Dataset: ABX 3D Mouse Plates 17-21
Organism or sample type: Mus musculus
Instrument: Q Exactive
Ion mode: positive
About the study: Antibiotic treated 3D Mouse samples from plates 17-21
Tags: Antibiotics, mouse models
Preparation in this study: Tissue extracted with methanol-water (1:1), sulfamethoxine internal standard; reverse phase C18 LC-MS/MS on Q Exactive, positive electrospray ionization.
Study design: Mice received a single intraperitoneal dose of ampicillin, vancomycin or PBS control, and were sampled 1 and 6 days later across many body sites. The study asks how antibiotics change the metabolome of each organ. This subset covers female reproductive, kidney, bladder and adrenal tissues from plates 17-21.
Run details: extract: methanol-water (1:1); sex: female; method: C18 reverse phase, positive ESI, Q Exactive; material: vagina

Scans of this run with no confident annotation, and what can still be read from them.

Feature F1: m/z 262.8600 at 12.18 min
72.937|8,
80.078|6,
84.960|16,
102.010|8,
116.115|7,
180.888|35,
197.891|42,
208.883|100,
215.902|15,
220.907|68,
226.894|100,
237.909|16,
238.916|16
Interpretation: Reads as inorganic or metal-containing ion.

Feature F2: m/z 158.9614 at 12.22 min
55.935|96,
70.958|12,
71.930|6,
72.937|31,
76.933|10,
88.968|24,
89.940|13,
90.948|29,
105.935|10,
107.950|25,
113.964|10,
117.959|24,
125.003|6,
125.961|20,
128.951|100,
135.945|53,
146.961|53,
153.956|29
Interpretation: Reads as inorganic or metal-containing ion.

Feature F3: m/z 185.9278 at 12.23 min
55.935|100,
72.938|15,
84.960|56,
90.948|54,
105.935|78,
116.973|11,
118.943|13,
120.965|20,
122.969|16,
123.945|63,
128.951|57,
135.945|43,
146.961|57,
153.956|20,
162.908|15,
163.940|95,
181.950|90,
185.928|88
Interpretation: Reads as inorganic or metal-containing ion.
